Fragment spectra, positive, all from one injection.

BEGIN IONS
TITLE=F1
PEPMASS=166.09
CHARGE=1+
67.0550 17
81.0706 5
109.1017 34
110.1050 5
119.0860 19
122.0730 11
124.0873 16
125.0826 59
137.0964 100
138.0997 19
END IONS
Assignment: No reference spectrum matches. No confident formula. tR 540 s.

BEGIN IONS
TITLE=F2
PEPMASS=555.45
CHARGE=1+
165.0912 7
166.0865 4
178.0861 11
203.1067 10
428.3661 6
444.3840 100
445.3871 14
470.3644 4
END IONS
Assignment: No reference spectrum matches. No confident formula. tR 557 s.

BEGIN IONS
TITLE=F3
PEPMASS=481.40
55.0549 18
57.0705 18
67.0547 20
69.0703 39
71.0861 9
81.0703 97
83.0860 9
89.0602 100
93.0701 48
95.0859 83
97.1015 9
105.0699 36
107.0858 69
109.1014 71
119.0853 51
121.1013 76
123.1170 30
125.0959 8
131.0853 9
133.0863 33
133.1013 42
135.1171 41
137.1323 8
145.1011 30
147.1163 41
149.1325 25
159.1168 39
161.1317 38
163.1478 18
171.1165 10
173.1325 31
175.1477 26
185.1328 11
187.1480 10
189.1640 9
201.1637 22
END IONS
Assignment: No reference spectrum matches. No confident formula. Small ions: 109.1014 C8H13+, 107.0858 C8H11+, 95.0859 C7H11+, 89.0602 C4H9O2+, 81.0703 C6H9+. tR 507 s.

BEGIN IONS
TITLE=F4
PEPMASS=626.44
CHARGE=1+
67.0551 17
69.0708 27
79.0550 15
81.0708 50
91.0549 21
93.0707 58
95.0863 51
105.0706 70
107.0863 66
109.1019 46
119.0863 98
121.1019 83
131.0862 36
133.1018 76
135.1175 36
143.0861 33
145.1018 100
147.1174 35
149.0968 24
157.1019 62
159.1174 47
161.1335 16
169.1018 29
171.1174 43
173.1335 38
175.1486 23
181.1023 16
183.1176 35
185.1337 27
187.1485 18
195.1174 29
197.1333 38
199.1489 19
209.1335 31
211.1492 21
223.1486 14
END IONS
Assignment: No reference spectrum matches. No confident formula. Small ions: 157.1019 C12H13+, 145.1018 C11H13+, 119.0863 C9H11+, 107.0863 C8H11+, 105.0706 C8H9+. tR 520 s.

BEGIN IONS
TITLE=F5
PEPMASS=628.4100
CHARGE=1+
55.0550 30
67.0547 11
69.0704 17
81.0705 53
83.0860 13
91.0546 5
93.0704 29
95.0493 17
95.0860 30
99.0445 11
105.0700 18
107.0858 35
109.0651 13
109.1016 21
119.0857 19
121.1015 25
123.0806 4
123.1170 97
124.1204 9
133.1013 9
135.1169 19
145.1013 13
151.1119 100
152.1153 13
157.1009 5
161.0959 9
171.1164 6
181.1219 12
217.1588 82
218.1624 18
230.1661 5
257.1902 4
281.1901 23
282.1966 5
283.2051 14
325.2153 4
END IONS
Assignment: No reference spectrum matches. No confident formula. Small ions: 123.1170 C9H15+, 107.0858 C8H11+, 95.0860 C7H11+, 81.0705 C6H9+, 55.0550 C4H7+. tR 580 s.

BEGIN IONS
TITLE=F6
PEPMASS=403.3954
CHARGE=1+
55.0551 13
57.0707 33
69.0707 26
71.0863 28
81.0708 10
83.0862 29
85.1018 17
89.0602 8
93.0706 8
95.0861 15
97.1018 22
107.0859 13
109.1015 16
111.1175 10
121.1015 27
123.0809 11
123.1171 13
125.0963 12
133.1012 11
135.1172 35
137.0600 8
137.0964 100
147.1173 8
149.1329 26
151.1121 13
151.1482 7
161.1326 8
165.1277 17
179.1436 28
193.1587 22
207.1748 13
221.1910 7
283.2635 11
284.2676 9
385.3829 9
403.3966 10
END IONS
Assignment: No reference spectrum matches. No confident formula. Small ions: 149.1329 C11H17+, 137.0964 C9H13O+, 83.0862 C6H11+, 71.0863 C5H11+, 57.0707 C4H9+. tR 524 s.

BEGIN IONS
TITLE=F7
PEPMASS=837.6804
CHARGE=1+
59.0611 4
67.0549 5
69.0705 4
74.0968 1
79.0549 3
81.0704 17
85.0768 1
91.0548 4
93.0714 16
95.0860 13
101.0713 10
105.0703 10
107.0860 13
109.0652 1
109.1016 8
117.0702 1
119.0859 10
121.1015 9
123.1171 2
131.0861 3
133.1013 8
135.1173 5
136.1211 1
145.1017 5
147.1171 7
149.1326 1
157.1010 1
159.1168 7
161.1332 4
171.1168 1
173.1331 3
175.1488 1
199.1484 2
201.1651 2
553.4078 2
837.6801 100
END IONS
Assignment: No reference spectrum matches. No confident formula. Small ions: 107.0860 C8H11+, 105.0703 C8H9+, 101.0713 C4H9N2O+, 95.0860 C7H11+, 81.0704 C6H9+. tR 536 s.

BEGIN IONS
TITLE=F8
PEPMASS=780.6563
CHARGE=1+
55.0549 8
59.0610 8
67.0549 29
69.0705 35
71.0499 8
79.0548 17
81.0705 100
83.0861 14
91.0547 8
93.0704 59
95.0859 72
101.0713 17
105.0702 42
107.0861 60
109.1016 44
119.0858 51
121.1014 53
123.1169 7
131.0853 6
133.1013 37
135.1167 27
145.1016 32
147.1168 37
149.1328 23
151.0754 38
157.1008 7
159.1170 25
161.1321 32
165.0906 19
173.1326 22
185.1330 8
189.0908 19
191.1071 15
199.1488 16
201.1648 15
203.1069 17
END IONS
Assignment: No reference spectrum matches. No confident formula. Small ions: 119.0858 C9H11+, 107.0861 C8H11+, 95.0859 C7H11+, 93.0704 C7H9+, 81.0705 C6H9+. tR 538 s.

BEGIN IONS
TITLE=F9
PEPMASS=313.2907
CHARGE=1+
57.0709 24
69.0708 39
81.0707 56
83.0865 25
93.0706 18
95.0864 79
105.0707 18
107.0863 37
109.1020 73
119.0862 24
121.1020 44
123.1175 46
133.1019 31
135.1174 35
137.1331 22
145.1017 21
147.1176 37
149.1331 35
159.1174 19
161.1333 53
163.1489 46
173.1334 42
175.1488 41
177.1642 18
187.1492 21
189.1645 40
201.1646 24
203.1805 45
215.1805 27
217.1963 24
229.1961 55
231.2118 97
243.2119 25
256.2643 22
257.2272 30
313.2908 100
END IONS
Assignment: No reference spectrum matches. No confident formula. Small ions: 163.1489 C12H19+, 161.1333 C12H17+, 109.1020 C8H13+, 95.0864 C7H11+, 81.0707 C6H9+. tR 493 s.

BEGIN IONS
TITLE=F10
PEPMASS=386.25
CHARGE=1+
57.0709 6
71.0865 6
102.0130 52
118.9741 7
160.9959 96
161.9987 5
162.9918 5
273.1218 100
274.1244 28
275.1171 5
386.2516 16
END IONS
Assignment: Likely formula C19H36N4S2 ([M+H]+, ion C19H37N4S2+). The selected precursor is its M+1 isotope peak. Estimated probability 0.72. tR 509 s.

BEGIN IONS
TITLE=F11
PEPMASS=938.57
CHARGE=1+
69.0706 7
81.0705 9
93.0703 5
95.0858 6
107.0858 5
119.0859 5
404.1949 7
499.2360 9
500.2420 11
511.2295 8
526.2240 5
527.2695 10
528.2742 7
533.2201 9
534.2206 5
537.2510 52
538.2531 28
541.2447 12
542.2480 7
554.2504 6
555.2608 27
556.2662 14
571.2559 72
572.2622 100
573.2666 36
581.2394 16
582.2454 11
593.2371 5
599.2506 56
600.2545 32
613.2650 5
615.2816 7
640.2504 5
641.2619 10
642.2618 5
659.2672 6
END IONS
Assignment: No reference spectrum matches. No confident formula. Small ions: 119.0859 C9H11+, 107.0858 C8H11+, 95.0858 C7H11+, 81.0705 C6H9+, 69.0706 C5H9+. tR 537 s.

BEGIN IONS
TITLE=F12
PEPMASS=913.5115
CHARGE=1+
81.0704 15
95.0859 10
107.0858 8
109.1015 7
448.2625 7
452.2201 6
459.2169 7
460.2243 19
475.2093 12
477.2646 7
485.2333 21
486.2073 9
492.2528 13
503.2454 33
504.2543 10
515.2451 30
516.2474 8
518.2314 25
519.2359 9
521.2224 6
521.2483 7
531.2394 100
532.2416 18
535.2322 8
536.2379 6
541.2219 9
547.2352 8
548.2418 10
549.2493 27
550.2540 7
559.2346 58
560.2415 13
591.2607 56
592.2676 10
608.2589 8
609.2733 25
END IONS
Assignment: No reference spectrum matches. No confident formula. Small ions: 109.1015 C8H13+, 107.0858 C8H11+, 95.0859 C7H11+, 81.0704 C6H9+. tR 539 s.

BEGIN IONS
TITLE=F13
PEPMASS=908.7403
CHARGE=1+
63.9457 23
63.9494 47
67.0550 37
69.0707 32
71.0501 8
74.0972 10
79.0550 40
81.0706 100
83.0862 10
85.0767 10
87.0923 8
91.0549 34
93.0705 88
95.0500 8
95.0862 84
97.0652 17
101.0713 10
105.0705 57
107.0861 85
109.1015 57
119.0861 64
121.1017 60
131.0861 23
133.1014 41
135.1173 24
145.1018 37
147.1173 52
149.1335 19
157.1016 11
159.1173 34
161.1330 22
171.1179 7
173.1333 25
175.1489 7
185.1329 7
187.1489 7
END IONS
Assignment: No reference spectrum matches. No confident formula. Small ions: 119.0861 C9H11+, 107.0861 C8H11+, 95.0862 C7H11+, 93.0705 C7H9+, 81.0706 C6H9+. tR 531 s.

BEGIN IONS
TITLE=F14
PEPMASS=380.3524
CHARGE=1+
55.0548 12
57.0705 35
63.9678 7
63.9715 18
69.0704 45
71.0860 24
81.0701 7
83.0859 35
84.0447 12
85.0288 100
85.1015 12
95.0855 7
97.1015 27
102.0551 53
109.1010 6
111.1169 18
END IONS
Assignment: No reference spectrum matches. No confident formula. Small ions: 102.0551 C4H8NO2+, 85.0288 C4H5O2+, 83.0859 C6H11+, 69.0704 C5H9+, 57.0705 C4H9+. tR 506 s.

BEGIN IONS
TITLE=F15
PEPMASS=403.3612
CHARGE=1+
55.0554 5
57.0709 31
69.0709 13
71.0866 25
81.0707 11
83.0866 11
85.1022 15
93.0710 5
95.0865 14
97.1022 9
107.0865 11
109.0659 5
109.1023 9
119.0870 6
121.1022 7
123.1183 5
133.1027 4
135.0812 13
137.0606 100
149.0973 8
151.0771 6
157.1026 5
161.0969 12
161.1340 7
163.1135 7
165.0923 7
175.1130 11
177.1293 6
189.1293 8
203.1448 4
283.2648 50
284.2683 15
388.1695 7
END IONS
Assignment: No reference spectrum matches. No confident formula. Small ions: 137.0606 C8H9O2+, 135.0812 C9H11O+, 107.0865 C8H11+, 95.0865 C7H11+, 85.1022 C6H13+. tR 500 s.

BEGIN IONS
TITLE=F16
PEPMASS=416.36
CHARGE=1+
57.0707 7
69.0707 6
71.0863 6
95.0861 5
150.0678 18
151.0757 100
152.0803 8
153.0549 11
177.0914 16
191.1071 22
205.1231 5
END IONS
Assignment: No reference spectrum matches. No confident formula. Small ions: 71.0863 C5H11+, 69.0707 C5H9+, 57.0707 C4H9+. tR 531 s.

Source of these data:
Organism or sample type: Euphorbiaceae
MS platform: Q-Exactive Plus
Preparation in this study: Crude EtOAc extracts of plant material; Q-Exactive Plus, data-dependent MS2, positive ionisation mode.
Extract: ethyl acetate
Method: Q-Exactive Plus, ddMS2, positive mode
Setting: New Caledonia
Material: plant crude extract
Study: New Caledonian Euphorbiaceae part1
Tags: euphorbiaceae, new-caledonia
